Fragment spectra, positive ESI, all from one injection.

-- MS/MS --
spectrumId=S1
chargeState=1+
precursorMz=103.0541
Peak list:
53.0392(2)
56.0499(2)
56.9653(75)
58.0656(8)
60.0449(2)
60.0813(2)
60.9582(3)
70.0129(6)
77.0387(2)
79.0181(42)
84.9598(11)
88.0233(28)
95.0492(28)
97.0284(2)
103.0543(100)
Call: Tentative composition C8H7+. May be an in-source fragment. Much of the strong signal is not assigned to this ion. tR 0.5 min.

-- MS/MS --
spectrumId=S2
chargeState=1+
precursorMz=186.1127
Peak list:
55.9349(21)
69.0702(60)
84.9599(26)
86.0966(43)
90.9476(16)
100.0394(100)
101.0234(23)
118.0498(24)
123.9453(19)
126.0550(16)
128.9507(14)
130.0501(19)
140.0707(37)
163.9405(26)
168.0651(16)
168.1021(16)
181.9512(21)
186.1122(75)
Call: Tentative composition C9H16NO3+. Estimated probability 0.72. tR 0.6 min.
Assigned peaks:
- 69.0702 = C5H9+
- 86.0966 = C5H12N+
- 100.0394 = C4H6NO2+
- 101.0234 = C4H5O3+
- 118.0498 = C4H8NO3+
- 126.0550 = C6H8NO2+
- 130.0501 = C5H8NO3+
- 140.0707 = C7H10NO2+
- 168.1021 = C9H14NO2+
- 186.1122 = C9H16NO3+ precursor

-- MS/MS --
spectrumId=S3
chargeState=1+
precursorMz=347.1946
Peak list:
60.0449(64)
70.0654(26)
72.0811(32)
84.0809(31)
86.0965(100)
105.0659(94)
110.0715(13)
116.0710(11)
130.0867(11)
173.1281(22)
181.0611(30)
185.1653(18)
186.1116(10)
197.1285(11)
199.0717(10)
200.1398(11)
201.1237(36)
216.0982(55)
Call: Tentatively Ser-Gln-Ile, CCC(C)C(NC(=O)C(CCC(N)=O)NC(=O)C(N)CO)C(=O)O or a related isomer (C14H26N4O6, [M+H]+). Likely class: Carboxylic acids and derivatives. Estimated probability 0.52. tR 0.5 min.
Assigned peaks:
- 60.0449 = C2H6NO+
- 70.0654 = C4H8N+
- 72.0811 = C4H10N+
- 84.0809 = C5H10N+
- 86.0965 = C5H12N+
- 105.0659 = C3H9N2O2+
- 110.0715 = C5H8N3+
- 116.0710 = C5H10NO2+
- 130.0867 = C6H12NO2+
- 173.1281 = C8H17N2O2+
- 181.0611 = C8H9N2O3+
- 185.1653 = C10H21N2O+
- 197.1285 = C10H17N2O2+
- 199.0717 = C8H11N2O4+
- 200.1398 = C9H18N3O2+
- 201.1237 = C9H17N2O3+
- 216.0982 = C8H14N3O4+
Ranked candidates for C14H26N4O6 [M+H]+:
- Ser-Gln-Ile, CCC(C)C(NC(=O)C(CCC(N)=O)NC(=O)C(N)CO)C(=O)O 0.13
- Ser-Gln-Leu, CC(C)CC(NC(=O)C(CCC(N)=O)NC(=O)C(N)CO)C(=O)O 0.10
- not listed 0.77

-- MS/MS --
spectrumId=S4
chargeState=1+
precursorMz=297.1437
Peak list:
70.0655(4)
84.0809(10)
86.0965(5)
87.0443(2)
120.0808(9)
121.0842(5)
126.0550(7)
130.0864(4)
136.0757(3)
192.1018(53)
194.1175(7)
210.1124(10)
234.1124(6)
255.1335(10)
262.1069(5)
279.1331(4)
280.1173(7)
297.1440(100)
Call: C14H21N2O5+; most likely C14H20N2O5 as [M+H]+. No structure assigned. Likely class: Carboxylic acids and derivatives. A better scan would help confirm this. Estimated probability 0.89. tR 0.5 min.
Assigned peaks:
- 70.0655 = C4H8N+
- 84.0809 = C5H10N+
- 86.0965 = C5H12N+
- 87.0443 = C4H7O2+
- 120.0808 = C8H10N+
- 126.0550 = C6H8NO2+
- 130.0864 = C6H12NO2+
- 136.0757 = C8H10NO+
- 192.1018 = C11H14NO2+
- 194.1175 = C11H16NO2+
- 210.1124 = C11H16NO3+
- 234.1124 = C13H16NO3+
- 255.1335 = C12H19N2O4+
- 262.1069 = C14H16NO4+
- 279.1331 = C14H19N2O4+
- 280.1173 = C14H18NO5+
- 297.1440 = C14H21N2O5+ precursor
Ranked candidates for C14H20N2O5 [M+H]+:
- CC(=O)NC(CCCCn1cc(O)c(=O)cc1C)C(=O)O (in silico) 0.06
- CC(=O)NC(CCCCn1ccc(=O)c(O)c1C)C(=O)O (in silico) 0.04
- CC(=O)NC(CCCCNCC(=O)c1ccco1)C(=O)O (in silico) 0.03
- not listed 0.87

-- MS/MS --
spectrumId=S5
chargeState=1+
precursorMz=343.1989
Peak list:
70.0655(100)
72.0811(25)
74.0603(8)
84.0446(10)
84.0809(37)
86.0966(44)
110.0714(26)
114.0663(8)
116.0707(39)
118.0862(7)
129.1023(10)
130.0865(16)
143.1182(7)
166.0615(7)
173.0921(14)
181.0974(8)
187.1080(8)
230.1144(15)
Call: C15H27N4O5+; most likely C15H26N4O5 as [M+H]+. No structure assigned. A better scan would help confirm this. Estimated probability 0.83. tR 0.5 min.
Assigned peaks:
- 70.0655 = C4H8N+
- 72.0811 = C4H10N+
- 74.0603 = C3H8NO+
- 84.0446 = C4H6NO+
- 84.0809 = C5H10N+
- 86.0966 = C5H12N+
- 110.0714 = C5H8N3+
- 114.0663 = C4H8N3O+
- 116.0707 = C5H10NO2+
- 118.0862 = C5H12NO2+
- 129.1023 = C6H13N2O+
- 130.0865 = C6H12NO2+
- 143.1182 = C7H15N2O+
- 166.0615 = C7H8N3O2+
- 173.0921 = C7H13N2O3+
- 181.0974 = C9H13N2O2+
- 187.1080 = C8H15N2O3+
- 230.1144 = C9H16N3O4+
Ranked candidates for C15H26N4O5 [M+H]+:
- Leu-Asn-Pro, CC(C)CC(N)C(=O)NC(CC(N)=O)C(=O)N1CCCC1C(=O)O 0.05
- Gln-Val-Pro, CC(C)C(NC(=O)C(N)CCC(N)=O)C(=O)N1CCCC1C(=O)O 0.03
- Asn-Ile-Pro, CCC(C)C(NC(=O)C(N)CC(N)=O)C(=O)N1CCCC1C(=O)O 0.03
- not listed 0.89

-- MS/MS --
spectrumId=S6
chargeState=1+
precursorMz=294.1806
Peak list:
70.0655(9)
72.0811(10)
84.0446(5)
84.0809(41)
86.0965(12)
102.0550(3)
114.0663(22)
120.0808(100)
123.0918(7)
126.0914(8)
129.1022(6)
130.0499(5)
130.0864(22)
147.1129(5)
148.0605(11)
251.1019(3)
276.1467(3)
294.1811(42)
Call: C15H24N3O3+; most likely C15H23N3O3 as [M+H]+. No structure assigned. Likely class: Carboxylic acids and derivatives. Estimated probability 0.73. tR 0.5 min.
Assigned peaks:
- 70.0655 = C4H8N+
- 72.0811 = C4H10N+
- 84.0446 = C4H6NO+
- 84.0809 = C5H10N+
- 86.0965 = C5H12N+
- 114.0663 = C4H8N3O+
- 120.0808 = C8H10N+
- 123.0918 = C7H11N2+
- 126.0914 = C7H12NO+
- 129.1022 = C6H13N2O+
- 130.0499 = C5H8NO3+
- 130.0864 = C6H12NO2+
- 147.1129 = C6H15N2O2+
- 294.1811 = C15H24N3O3+ precursor
Ranked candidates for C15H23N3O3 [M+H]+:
- phenylalanyllysine, NCCCCC(NC(=O)C(N)Cc1ccccc1)C(=O)O 0.14
- Lysylphenylalanine, NCCCCC(N)C(=O)NC(Cc1ccccc1)C(=O)O 0.04
- not listed 0.82

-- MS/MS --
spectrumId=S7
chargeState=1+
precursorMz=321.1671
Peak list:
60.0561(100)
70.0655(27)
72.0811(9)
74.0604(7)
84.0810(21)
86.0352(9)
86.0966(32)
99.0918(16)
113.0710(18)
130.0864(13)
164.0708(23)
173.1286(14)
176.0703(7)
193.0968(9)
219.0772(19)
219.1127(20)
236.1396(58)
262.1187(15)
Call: Candidate ion formulas, none certain: C14H21N6O3+, score 0.23. Small ions: 130.0864 C6H12NO2+, 113.0710 C5H9N2O+, 99.0918 C5H11N2+, 86.0966 C5H12N+, 84.0810 C5H10N+, 74.0604 C3H8NO+, 72.0811 C4H10N+, 70.0655 C4H8N+. tR 0.5 min.

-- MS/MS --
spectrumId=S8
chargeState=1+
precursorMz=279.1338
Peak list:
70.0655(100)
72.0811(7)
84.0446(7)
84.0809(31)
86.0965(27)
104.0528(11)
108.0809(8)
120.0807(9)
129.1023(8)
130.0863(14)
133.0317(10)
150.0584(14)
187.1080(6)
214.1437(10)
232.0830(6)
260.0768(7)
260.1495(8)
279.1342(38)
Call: Tentatively prolyltyrosine, O=C(O)C(Cc1ccc(O)cc1)NC(=O)C1CCCN1 or a related isomer (C14H18N2O4, [M+H]+). Likely class: Carboxylic acids and derivatives. Estimated probability 0.62. tR 0.5 min.
Assigned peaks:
- 70.0655 = C4H8N+
- 72.0811 = C4H10N+
- 84.0446 = C4H6NO+
- 84.0809 = C5H10N+
- 86.0965 = C5H12N+
- 108.0809 = C7H10N+
- 120.0807 = C8H10N+
- 129.1023 = C6H13N2O+
- 130.0863 = C6H12NO2+
- 187.1080 = C8H15N2O3+
- 279.1342 = C14H19N2O4+ precursor
Ranked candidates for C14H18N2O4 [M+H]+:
- prolyltyrosine, O=C(O)C(Cc1ccc(O)cc1)NC(=O)C1CCCN1 0.62
- not listed 0.38

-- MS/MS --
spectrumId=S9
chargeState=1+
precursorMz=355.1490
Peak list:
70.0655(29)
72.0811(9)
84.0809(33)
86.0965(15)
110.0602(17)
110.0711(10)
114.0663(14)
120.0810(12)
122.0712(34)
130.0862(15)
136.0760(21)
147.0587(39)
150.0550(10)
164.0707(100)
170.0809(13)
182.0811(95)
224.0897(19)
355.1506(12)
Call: Tentative composition C16H23N2O7+. A better scan would help confirm this. Estimated probability 0.74. tR 0.6 min.
Assigned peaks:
- 70.0655 = C4H8N+
- 72.0811 = C4H10N+
- 84.0809 = C5H10N+
- 86.0965 = C5H12N+
- 110.0602 = C6H8NO+
- 120.0810 = C8H10N+
- 130.0862 = C6H12NO2+
- 136.0760 = C8H10NO+
- 150.0550 = C8H8NO2+
- 164.0707 = C9H10NO2+
- 170.0809 = C8H12NO3+
- 182.0811 = C9H12NO3+
- 355.1506 = C16H23N2O7+ precursor

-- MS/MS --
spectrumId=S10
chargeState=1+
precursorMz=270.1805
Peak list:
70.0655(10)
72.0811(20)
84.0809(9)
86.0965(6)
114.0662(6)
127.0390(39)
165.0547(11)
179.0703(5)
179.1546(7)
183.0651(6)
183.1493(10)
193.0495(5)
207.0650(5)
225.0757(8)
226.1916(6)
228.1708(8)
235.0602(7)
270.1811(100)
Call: Precursor loses C2H2O to 228.1708, CO2 to 226.1916. Small ions: 86.0965 C5H12N+, 84.0809 C5H10N+, 72.0811 C4H10N+, 70.0655 C4H8N+. tR 0.5 min.

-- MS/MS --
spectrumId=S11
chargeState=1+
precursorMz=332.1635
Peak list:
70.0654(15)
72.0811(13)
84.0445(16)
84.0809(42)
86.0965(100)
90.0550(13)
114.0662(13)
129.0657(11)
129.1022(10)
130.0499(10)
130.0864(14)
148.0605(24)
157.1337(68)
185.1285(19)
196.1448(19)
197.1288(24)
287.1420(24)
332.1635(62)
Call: Candidate ion formulas, none certain: C14H26N3O4S+, score 0.42. Precursor loses CH3NO to 287.1420. Small ions: 157.1337 C8H17N2O+, 130.0864 C6H12NO2+, 130.0499 C5H8NO3+, 129.0657 C5H9N2O2+, 114.0662 C4H8N3O+, 90.0550 C3H8NO2+, 86.0965 C5H12N+, 84.0809 C5H10N+, 84.0445 C4H6NO+, 72.0811 C4H10N+, 70.0654 C4H8N+. tR 0.5 min.

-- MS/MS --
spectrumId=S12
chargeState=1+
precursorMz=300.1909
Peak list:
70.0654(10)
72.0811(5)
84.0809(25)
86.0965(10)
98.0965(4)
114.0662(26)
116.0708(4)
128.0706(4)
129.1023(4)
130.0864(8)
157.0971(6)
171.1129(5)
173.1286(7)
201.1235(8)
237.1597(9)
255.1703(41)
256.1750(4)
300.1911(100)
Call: Tentative composition C14H26N3O4+. A better scan would help confirm this. Estimated probability 0.63. tR 0.5 min.
Assigned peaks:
- 70.0654 = C4H8N+
- 72.0811 = C4H10N+
- 84.0809 = C5H10N+
- 86.0965 = C5H12N+
- 98.0965 = C6H12N+
- 114.0662 = C4H8N3O+
- 128.0706 = C6H10NO2+
- 129.1023 = C6H13N2O+
- 130.0864 = C6H12NO2+
- 157.0971 = C7H13N2O2+
- 171.1129 = C8H15N2O2+
- 173.1286 = C8H17N2O2+
- 201.1235 = C9H17N2O3+
- 237.1597 = C13H21N2O2+
- 255.1703 = C13H23N2O3+
- 300.1911 = C14H26N3O4+ precursor
Ranked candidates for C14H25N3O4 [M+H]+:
- Ile-Pro-Ala, CCC(C)C(N)C(=O)N1CCCC1C(=O)NC(C)C(=O)O 0.09
- Leu-Pro-Ala, CC(C)CC(N)C(=O)N1CCCC1C(=O)NC(C)C(=O)O 0.06
- not listed 0.85

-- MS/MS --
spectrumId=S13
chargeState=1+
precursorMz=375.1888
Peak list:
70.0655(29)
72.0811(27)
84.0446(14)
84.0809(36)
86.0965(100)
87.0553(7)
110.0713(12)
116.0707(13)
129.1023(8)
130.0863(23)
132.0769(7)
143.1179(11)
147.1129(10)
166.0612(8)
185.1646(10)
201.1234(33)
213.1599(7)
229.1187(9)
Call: C15H27N4O7+; most likely C15H26N4O7 as [M+H]+. No structure assigned. A better scan would help confirm this. Estimated probability 0.83. tR 0.6 min.
Assigned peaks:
- 70.0655 = C4H8N+
- 72.0811 = C4H10N+
- 84.0446 = C4H6NO+
- 84.0809 = C5H10N+
- 86.0965 = C5H12N+
- 87.0553 = C3H7N2O+
- 110.0713 = C5H8N3+
- 116.0707 = C5H10NO2+
- 129.1023 = C6H13N2O+
- 130.0863 = C6H12NO2+
- 132.0769 = C4H10N3O2+
- 143.1179 = C7H15N2O+
- 147.1129 = C6H15N2O2+
- 166.0612 = C7H8N3O2+
- 185.1646 = C10H21N2O+
- 201.1234 = C9H17N2O3+
- 213.1599 = C11H21N2O2+
- 229.1187 = C10H17N2O4+

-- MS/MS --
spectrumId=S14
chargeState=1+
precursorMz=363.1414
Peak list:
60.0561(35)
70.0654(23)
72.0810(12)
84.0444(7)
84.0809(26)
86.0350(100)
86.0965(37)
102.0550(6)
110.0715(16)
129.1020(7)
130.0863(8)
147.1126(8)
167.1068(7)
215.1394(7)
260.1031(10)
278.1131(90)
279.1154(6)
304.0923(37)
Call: Candidate ion formulas, none certain: C15H19N6O5+, score 0.24. Small ions: 147.1126 C6H15N2O2+, 102.0550 C4H8NO2+, 86.0965 C5H12N+, 84.0809 C5H10N+, 84.0444 C4H6NO+, 72.0810 C4H10N+, 70.0654 C4H8N+. tR 0.6 min.

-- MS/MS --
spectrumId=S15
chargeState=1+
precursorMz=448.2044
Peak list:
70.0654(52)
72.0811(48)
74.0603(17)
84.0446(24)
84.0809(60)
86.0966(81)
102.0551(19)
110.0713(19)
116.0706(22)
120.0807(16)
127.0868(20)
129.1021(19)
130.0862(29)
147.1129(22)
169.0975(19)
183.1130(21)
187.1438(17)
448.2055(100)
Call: Tentative composition C17H30N5O9+. Another ion of the same compound would help confirm this. Estimated probability 0.79. tR 0.5 min.
Assigned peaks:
- 70.0654 = C4H8N+
- 72.0811 = C4H10N+
- 74.0603 = C3H8NO+
- 84.0446 = C4H6NO+
- 84.0809 = C5H10N+
- 86.0966 = C5H12N+
- 102.0551 = C4H8NO2+
- 110.0713 = C5H8N3+
- 116.0706 = C5H10NO2+
- 120.0807 = C8H10N+
- 127.0868 = C6H11N2O+
- 129.1021 = C6H13N2O+
- 130.0862 = C6H12NO2+
- 147.1129 = C6H15N2O2+
- 169.0975 = C8H13N2O2+
- 183.1130 = C9H15N2O2+
- 187.1438 = C9H19N2O2+
- 448.2055 = C17H30N5O9+ precursor
